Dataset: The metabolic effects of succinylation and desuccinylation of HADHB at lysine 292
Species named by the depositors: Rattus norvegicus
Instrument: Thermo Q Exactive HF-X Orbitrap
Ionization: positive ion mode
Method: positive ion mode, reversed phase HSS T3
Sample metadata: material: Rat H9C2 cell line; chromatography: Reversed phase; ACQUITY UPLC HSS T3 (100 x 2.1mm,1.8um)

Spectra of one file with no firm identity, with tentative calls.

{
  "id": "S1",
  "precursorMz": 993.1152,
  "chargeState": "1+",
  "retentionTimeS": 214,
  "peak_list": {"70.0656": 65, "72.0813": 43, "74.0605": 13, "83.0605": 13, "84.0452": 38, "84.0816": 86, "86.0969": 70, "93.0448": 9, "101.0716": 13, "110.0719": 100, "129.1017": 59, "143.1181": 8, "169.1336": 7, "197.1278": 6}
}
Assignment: By mass alone: 143.1181 C7H15N2O+, 101.0716 C4H9N2O+, 93.0448 C5H5N2+, 86.0969 C5H12N+, 84.0816 C5H10N+, 84.0452 C4H6NO+, 83.0605 C4H7N2+, 74.0605 C3H8NO+, 72.0813 C4H10N+, 70.0656 C4H8N+. Possible markers: 86.0969 (leucine or isoleucine immonium), 84.0816 (lysine or pipecolate immonium), 84.0452 (glutamate or glutamine fragment).

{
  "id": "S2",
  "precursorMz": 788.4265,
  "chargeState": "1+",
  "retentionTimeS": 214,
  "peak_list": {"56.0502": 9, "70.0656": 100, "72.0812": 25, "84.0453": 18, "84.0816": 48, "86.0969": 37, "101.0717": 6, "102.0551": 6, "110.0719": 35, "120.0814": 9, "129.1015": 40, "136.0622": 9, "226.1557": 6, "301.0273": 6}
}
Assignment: By mass alone: 102.0551 C4H8NO2+, 101.0717 C4H9N2O+, 86.0969 C5H12N+, 84.0816 C5H10N+, 72.0812 C4H10N+, 70.0656 C4H8N+, 56.0502 C3H6N+. Possible markers: 86.0969 (leucine or isoleucine immonium), 84.0816 (lysine or pipecolate immonium), 70.0656 (proline immonium).

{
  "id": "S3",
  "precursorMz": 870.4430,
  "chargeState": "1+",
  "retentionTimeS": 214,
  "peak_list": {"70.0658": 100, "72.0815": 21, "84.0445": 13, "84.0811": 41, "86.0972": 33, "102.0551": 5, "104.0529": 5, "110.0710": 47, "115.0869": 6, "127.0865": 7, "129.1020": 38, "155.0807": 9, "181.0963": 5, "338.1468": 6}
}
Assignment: By mass alone: 115.0869 C5H11N2O+, 110.0710 C5H8N3+, 86.0972 C5H12N+, 84.0811 C5H10N+, 84.0445 C4H6NO+, 72.0815 C4H10N+, 70.0658 C4H8N+. Possible markers: 110.0710 (histidine immonium), 86.0972 (leucine or isoleucine immonium), 84.0811 (lysine or pipecolate immonium).

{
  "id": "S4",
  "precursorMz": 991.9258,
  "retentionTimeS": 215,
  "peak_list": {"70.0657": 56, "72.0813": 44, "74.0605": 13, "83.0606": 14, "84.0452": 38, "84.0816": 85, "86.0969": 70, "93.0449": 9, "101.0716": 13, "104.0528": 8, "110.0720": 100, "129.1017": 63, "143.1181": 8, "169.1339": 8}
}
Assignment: By mass alone: 169.1339 C9H17N2O+, 143.1181 C7H15N2O+, 101.0716 C4H9N2O+, 93.0449 C5H5N2+, 86.0969 C5H12N+, 84.0816 C5H10N+, 84.0452 C4H6NO+, 83.0606 C4H7N2+, 74.0605 C3H8NO+, 72.0813 C4H10N+, 70.0657 C4H8N+. Possible markers: 86.0969 (leucine or isoleucine immonium), 84.0816 (lysine or pipecolate immonium), 84.0452 (glutamate or glutamine fragment).

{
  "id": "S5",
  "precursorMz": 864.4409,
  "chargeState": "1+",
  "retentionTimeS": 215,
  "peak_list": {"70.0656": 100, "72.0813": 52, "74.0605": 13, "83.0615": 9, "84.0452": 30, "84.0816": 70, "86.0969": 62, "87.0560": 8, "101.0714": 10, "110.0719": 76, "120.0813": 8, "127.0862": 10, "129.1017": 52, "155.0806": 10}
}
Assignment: By mass alone: 101.0714 C4H9N2O+, 87.0560 C3H7N2O+, 86.0969 C5H12N+, 84.0816 C5H10N+, 84.0452 C4H6NO+, 74.0605 C3H8NO+, 72.0813 C4H10N+, 70.0656 C4H8N+. Possible markers: 86.0969 (leucine or isoleucine immonium), 84.0816 (lysine or pipecolate immonium), 84.0452 (glutamate or glutamine fragment).

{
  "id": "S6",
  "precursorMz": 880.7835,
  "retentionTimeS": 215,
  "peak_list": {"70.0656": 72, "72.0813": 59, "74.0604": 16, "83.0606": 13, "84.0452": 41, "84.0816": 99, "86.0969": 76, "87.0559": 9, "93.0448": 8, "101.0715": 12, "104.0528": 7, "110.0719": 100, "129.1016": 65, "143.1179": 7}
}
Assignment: By mass alone: 143.1179 C7H15N2O+, 101.0715 C4H9N2O+, 93.0448 C5H5N2+, 87.0559 C3H7N2O+, 86.0969 C5H12N+, 84.0816 C5H10N+, 84.0452 C4H6NO+, 83.0606 C4H7N2+, 74.0604 C3H8NO+, 72.0813 C4H10N+, 70.0656 C4H8N+. Possible markers: 86.0969 (leucine or isoleucine immonium), 84.0816 (lysine or pipecolate immonium), 84.0452 (glutamate or glutamine fragment).

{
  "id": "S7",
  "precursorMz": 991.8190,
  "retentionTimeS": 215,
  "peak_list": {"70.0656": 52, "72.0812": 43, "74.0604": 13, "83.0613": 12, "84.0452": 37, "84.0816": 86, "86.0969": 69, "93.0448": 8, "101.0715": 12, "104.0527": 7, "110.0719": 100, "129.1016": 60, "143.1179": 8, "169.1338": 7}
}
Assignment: By mass alone: 169.1338 C9H17N2O+, 143.1179 C7H15N2O+, 101.0715 C4H9N2O+, 93.0448 C5H5N2+, 86.0969 C5H12N+, 84.0816 C5H10N+, 84.0452 C4H6NO+, 74.0604 C3H8NO+, 72.0812 C4H10N+, 70.0656 C4H8N+. Possible markers: 86.0969 (leucine or isoleucine immonium), 84.0816 (lysine or pipecolate immonium), 84.0452 (glutamate or glutamine fragment).

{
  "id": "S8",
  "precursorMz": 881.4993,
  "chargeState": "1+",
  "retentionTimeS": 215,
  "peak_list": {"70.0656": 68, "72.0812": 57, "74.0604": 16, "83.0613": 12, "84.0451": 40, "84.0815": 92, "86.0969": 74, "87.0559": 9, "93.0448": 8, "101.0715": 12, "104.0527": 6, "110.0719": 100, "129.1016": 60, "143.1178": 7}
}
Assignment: By mass alone: 101.0715 C4H9N2O+, 93.0448 C5H5N2+, 87.0559 C3H7N2O+, 86.0969 C5H12N+, 84.0815 C5H10N+, 84.0451 C4H6NO+, 74.0604 C3H8NO+, 72.0812 C4H10N+, 70.0656 C4H8N+. Possible markers: 86.0969 (leucine or isoleucine immonium), 84.0815 (lysine or pipecolate immonium), 84.0451 (glutamate or glutamine fragment).

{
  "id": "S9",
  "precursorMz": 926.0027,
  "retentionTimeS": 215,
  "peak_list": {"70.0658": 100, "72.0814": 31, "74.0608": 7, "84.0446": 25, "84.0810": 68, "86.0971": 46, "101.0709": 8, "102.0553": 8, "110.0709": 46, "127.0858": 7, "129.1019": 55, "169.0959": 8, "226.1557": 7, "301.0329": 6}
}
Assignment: By mass alone: 110.0709 C5H8N3+, 102.0553 C4H8NO2+, 101.0709 C4H9N2O+, 86.0971 C5H12N+, 84.0810 C5H10N+, 84.0446 C4H6NO+, 74.0608 C3H8NO+, 72.0814 C4H10N+, 70.0658 C4H8N+. Possible markers: 110.0709 (histidine immonium), 86.0971 (leucine or isoleucine immonium), 84.0810 (lysine or pipecolate immonium).

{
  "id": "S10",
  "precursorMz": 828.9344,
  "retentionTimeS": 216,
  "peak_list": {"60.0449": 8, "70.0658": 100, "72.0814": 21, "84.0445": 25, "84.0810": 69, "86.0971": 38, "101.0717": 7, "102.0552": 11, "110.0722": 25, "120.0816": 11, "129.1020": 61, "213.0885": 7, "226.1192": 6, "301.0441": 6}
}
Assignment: By mass alone: 102.0552 C4H8NO2+, 101.0717 C4H9N2O+, 86.0971 C5H12N+, 84.0810 C5H10N+, 84.0445 C4H6NO+, 72.0814 C4H10N+, 70.0658 C4H8N+, 60.0449 C2H6NO+. Possible markers: 86.0971 (leucine or isoleucine immonium), 84.0810 (lysine or pipecolate immonium), 84.0445 (glutamate or glutamine fragment).

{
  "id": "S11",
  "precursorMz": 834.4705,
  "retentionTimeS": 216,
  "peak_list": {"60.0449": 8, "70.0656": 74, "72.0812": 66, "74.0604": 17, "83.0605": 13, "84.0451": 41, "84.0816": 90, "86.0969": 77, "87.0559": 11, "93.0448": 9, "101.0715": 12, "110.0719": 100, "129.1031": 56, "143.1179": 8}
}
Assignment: By mass alone: 143.1179 C7H15N2O+, 101.0715 C4H9N2O+, 93.0448 C5H5N2+, 87.0559 C3H7N2O+, 86.0969 C5H12N+, 84.0816 C5H10N+, 84.0451 C4H6NO+, 83.0605 C4H7N2+, 74.0604 C3H8NO+, 72.0812 C4H10N+, 70.0656 C4H8N+, 60.0449 C2H6NO+. Possible markers: 86.0969 (leucine or isoleucine immonium), 84.0816 (lysine or pipecolate immonium), 84.0451 (glutamate or glutamine fragment).

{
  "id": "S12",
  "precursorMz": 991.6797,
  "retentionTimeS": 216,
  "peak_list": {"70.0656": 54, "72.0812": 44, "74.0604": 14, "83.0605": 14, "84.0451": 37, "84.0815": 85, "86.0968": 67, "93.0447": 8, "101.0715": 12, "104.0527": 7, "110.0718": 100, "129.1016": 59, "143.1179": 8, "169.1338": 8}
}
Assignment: By mass alone: 169.1338 C9H17N2O+, 143.1179 C7H15N2O+, 101.0715 C4H9N2O+, 93.0447 C5H5N2+, 86.0968 C5H12N+, 84.0815 C5H10N+, 84.0451 C4H6NO+, 83.0605 C4H7N2+, 74.0604 C3H8NO+, 72.0812 C4H10N+, 70.0656 C4H8N+. Possible markers: 86.0968 (leucine or isoleucine immonium), 84.0815 (lysine or pipecolate immonium), 84.0451 (glutamate or glutamine fragment).

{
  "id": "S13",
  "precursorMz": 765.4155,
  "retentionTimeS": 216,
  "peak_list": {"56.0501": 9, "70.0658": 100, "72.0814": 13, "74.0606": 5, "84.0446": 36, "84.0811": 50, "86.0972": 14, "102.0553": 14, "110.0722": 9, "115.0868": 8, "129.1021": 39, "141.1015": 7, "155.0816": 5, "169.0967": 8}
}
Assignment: By mass alone: 155.0816 C7H11N2O2+, 115.0868 C5H11N2O+, 102.0553 C4H8NO2+, 86.0972 C5H12N+, 84.0811 C5H10N+, 84.0446 C4H6NO+, 72.0814 C4H10N+, 70.0658 C4H8N+, 56.0501 C3H6N+. Possible markers: 84.0811 (lysine or pipecolate immonium), 84.0446 (glutamate or glutamine fragment), 70.0658 (proline immonium).

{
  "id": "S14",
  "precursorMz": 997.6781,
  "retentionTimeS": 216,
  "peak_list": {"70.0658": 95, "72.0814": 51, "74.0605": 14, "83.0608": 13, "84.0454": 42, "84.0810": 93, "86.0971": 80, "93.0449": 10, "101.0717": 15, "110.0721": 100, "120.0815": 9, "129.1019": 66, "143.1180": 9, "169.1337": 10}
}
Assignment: By mass alone: 169.1337 C9H17N2O+, 143.1180 C7H15N2O+, 101.0717 C4H9N2O+, 93.0449 C5H5N2+, 86.0971 C5H12N+, 84.0810 C5H10N+, 83.0608 C4H7N2+, 74.0605 C3H8NO+, 72.0814 C4H10N+, 70.0658 C4H8N+. Possible markers: 86.0971 (leucine or isoleucine immonium), 84.0810 (lysine or pipecolate immonium), 70.0658 (proline immonium).

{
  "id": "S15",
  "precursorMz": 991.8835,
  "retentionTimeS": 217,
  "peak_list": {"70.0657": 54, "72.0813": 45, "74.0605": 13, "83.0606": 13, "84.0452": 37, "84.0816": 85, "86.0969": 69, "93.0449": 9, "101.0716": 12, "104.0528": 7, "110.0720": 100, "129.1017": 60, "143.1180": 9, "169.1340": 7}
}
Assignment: By mass alone: 169.1340 C9H17N2O+, 143.1180 C7H15N2O+, 101.0716 C4H9N2O+, 93.0449 C5H5N2+, 86.0969 C5H12N+, 84.0816 C5H10N+, 84.0452 C4H6NO+, 83.0606 C4H7N2+, 74.0605 C3H8NO+, 72.0813 C4H10N+, 70.0657 C4H8N+. Possible markers: 86.0969 (leucine or isoleucine immonium), 84.0816 (lysine or pipecolate immonium), 84.0452 (glutamate or glutamine fragment).

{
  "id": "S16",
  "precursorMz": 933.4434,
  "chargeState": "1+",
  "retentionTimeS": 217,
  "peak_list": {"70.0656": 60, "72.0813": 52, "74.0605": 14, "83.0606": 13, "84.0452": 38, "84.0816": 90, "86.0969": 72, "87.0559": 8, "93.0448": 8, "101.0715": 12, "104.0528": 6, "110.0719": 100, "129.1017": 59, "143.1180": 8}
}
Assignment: By mass alone: 143.1180 C7H15N2O+, 101.0715 C4H9N2O+, 93.0448 C5H5N2+, 87.0559 C3H7N2O+, 86.0969 C5H12N+, 84.0816 C5H10N+, 84.0452 C4H6NO+, 83.0606 C4H7N2+, 74.0605 C3H8NO+, 72.0813 C4H10N+, 70.0656 C4H8N+. Possible markers: 86.0969 (leucine or isoleucine immonium), 84.0816 (lysine or pipecolate immonium), 84.0452 (glutamate or glutamine fragment).

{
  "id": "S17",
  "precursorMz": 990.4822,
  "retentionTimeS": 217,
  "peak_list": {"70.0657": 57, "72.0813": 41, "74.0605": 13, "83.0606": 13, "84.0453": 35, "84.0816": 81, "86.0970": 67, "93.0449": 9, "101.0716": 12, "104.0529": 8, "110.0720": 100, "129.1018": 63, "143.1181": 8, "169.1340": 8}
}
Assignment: By mass alone: 169.1340 C9H17N2O+, 143.1181 C7H15N2O+, 101.0716 C4H9N2O+, 93.0449 C5H5N2+, 86.0970 C5H12N+, 84.0453 C4H6NO+, 83.0606 C4H7N2+, 74.0605 C3H8NO+, 72.0813 C4H10N+, 70.0657 C4H8N+. Possible markers: 86.0970 (leucine or isoleucine immonium), 84.0453 (glutamate or glutamine fragment), 70.0657 (proline immonium).

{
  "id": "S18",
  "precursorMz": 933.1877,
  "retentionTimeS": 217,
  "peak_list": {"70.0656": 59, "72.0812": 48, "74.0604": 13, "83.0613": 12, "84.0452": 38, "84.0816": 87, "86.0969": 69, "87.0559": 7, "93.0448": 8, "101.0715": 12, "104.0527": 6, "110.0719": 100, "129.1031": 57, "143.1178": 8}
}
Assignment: By mass alone: 101.0715 C4H9N2O+, 93.0448 C5H5N2+, 87.0559 C3H7N2O+, 86.0969 C5H12N+, 84.0816 C5H10N+, 84.0452 C4H6NO+, 74.0604 C3H8NO+, 72.0812 C4H10N+, 70.0656 C4H8N+. Possible markers: 86.0969 (leucine or isoleucine immonium), 84.0816 (lysine or pipecolate immonium), 84.0452 (glutamate or glutamine fragment).

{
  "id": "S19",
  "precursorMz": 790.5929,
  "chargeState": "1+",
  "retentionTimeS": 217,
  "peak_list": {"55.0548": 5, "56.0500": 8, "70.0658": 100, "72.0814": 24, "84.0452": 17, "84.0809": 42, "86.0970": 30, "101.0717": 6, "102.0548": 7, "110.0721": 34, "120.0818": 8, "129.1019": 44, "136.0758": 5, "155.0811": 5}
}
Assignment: By mass alone: 136.0758 C8H10NO+, 102.0548 C4H8NO2+, 101.0717 C4H9N2O+, 86.0970 C5H12N+, 84.0809 C5H10N+, 84.0452 C4H6NO+, 72.0814 C4H10N+, 70.0658 C4H8N+, 56.0500 C3H6N+, 55.0548 C4H7+. Possible markers: 86.0970 (leucine or isoleucine immonium), 84.0809 (lysine or pipecolate immonium), 84.0452 (glutamate or glutamine fragment).

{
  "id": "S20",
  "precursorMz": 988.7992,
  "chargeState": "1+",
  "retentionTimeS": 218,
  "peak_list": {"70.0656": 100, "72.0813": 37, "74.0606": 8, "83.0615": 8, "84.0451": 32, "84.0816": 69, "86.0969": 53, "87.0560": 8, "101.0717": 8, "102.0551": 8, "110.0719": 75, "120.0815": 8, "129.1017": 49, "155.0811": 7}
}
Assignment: By mass alone: 102.0551 C4H8NO2+, 101.0717 C4H9N2O+, 87.0560 C3H7N2O+, 86.0969 C5H12N+, 84.0816 C5H10N+, 84.0451 C4H6NO+, 74.0606 C3H8NO+, 72.0813 C4H10N+, 70.0656 C4H8N+. Possible markers: 86.0969 (leucine or isoleucine immonium), 84.0816 (lysine or pipecolate immonium), 84.0451 (glutamate or glutamine fragment).

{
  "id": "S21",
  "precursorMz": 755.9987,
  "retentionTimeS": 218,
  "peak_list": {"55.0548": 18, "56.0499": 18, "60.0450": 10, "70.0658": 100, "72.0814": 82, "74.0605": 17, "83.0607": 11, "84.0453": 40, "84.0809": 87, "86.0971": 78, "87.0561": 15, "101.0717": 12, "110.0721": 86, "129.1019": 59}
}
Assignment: By mass alone: 101.0717 C4H9N2O+, 87.0561 C3H7N2O+, 86.0971 C5H12N+, 84.0809 C5H10N+, 83.0607 C4H7N2+, 74.0605 C3H8NO+, 72.0814 C4H10N+, 70.0658 C4H8N+, 60.0450 C2H6NO+, 56.0499 C3H6N+, 55.0548 C4H7+. Possible markers: 86.0971 (leucine or isoleucine immonium), 84.0809 (lysine or pipecolate immonium), 70.0658 (proline immonium).

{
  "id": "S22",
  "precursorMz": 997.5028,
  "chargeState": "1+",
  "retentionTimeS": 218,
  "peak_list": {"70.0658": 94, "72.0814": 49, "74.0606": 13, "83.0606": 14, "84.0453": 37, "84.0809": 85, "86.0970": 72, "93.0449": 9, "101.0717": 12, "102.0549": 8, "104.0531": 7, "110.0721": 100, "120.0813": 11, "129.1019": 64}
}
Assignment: By mass alone: 102.0549 C4H8NO2+, 101.0717 C4H9N2O+, 93.0449 C5H5N2+, 86.0970 C5H12N+, 84.0809 C5H10N+, 83.0606 C4H7N2+, 74.0606 C3H8NO+, 72.0814 C4H10N+, 70.0658 C4H8N+. Possible markers: 86.0970 (leucine or isoleucine immonium), 84.0809 (lysine or pipecolate immonium), 70.0658 (proline immonium).

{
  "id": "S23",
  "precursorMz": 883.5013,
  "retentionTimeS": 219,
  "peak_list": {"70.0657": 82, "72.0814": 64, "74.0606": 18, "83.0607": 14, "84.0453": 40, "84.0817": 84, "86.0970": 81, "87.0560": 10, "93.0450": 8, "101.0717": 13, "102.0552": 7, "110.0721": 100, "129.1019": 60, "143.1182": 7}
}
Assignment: By mass alone: 143.1182 C7H15N2O+, 102.0552 C4H8NO2+, 101.0717 C4H9N2O+, 93.0450 C5H5N2+, 87.0560 C3H7N2O+, 86.0970 C5H12N+, 83.0607 C4H7N2+, 74.0606 C3H8NO+, 72.0814 C4H10N+, 70.0657 C4H8N+. Possible markers: 86.0970 (leucine or isoleucine immonium), 70.0657 (proline immonium).

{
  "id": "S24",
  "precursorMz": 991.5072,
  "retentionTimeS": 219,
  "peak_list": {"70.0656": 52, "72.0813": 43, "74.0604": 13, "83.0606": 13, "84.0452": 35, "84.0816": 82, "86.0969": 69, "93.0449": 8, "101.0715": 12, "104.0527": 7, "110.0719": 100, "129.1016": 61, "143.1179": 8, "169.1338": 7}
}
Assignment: By mass alone: 169.1338 C9H17N2O+, 143.1179 C7H15N2O+, 101.0715 C4H9N2O+, 93.0449 C5H5N2+, 86.0969 C5H12N+, 84.0816 C5H10N+, 84.0452 C4H6NO+, 83.0606 C4H7N2+, 74.0604 C3H8NO+, 72.0813 C4H10N+, 70.0656 C4H8N+. Possible markers: 86.0969 (leucine or isoleucine immonium), 84.0816 (lysine or pipecolate immonium), 84.0452 (glutamate or glutamine fragment).

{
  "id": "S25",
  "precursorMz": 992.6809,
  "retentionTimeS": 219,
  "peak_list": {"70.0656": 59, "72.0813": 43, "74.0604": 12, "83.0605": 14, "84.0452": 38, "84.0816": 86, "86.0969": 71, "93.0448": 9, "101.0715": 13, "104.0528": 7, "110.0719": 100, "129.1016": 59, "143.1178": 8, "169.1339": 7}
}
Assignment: By mass alone: 169.1339 C9H17N2O+, 101.0715 C4H9N2O+, 93.0448 C5H5N2+, 86.0969 C5H12N+, 84.0816 C5H10N+, 84.0452 C4H6NO+, 83.0605 C4H7N2+, 74.0604 C3H8NO+, 72.0813 C4H10N+, 70.0656 C4H8N+. Possible markers: 86.0969 (leucine or isoleucine immonium), 84.0816 (lysine or pipecolate immonium), 84.0452 (glutamate or glutamine fragment).

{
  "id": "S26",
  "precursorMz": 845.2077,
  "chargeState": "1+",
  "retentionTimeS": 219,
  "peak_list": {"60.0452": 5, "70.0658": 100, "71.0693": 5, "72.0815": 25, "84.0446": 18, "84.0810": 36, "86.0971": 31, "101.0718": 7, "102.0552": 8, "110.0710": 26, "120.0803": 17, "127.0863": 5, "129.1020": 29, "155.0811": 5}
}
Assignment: By mass alone: 110.0710 C5H8N3+, 102.0552 C4H8NO2+, 101.0718 C4H9N2O+, 86.0971 C5H12N+, 84.0810 C5H10N+, 84.0446 C4H6NO+, 72.0815 C4H10N+, 70.0658 C4H8N+, 60.0452 C2H6NO+. Possible markers: 110.0710 (histidine immonium), 86.0971 (leucine or isoleucine immonium), 84.0810 (lysine or pipecolate immonium).

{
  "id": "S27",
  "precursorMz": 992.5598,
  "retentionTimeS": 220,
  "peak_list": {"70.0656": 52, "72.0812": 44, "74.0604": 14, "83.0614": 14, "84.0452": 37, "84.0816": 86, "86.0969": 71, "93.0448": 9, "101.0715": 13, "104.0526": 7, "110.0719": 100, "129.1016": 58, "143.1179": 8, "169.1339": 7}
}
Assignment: By mass alone: 169.1339 C9H17N2O+, 143.1179 C7H15N2O+, 101.0715 C4H9N2O+, 93.0448 C5H5N2+, 86.0969 C5H12N+, 84.0816 C5H10N+, 84.0452 C4H6NO+, 74.0604 C3H8NO+, 72.0812 C4H10N+, 70.0656 C4H8N+. Possible markers: 86.0969 (leucine or isoleucine immonium), 84.0816 (lysine or pipecolate immonium), 84.0452 (glutamate or glutamine fragment).

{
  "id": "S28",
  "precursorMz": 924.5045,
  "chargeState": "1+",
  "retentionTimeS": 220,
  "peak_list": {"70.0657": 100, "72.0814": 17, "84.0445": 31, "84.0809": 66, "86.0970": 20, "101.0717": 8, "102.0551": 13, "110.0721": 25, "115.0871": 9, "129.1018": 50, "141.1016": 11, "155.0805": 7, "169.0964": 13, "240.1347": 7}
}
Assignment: By mass alone: 115.0871 C5H11N2O+, 102.0551 C4H8NO2+, 101.0717 C4H9N2O+, 86.0970 C5H12N+, 84.0809 C5H10N+, 84.0445 C4H6NO+, 72.0814 C4H10N+, 70.0657 C4H8N+. Possible markers: 86.0970 (leucine or isoleucine immonium), 84.0809 (lysine or pipecolate immonium), 84.0445 (glutamate or glutamine fragment).

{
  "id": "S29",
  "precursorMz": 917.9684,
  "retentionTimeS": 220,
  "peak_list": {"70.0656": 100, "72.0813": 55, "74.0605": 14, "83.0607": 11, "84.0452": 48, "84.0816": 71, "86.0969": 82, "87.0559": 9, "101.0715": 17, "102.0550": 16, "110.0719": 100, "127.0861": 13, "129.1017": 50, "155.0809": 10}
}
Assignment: By mass alone: 102.0550 C4H8NO2+, 101.0715 C4H9N2O+, 87.0559 C3H7N2O+, 86.0969 C5H12N+, 84.0816 C5H10N+, 84.0452 C4H6NO+, 83.0607 C4H7N2+, 74.0605 C3H8NO+, 72.0813 C4H10N+, 70.0656 C4H8N+. Possible markers: 86.0969 (leucine or isoleucine immonium), 84.0816 (lysine or pipecolate immonium), 84.0452 (glutamate or glutamine fragment).
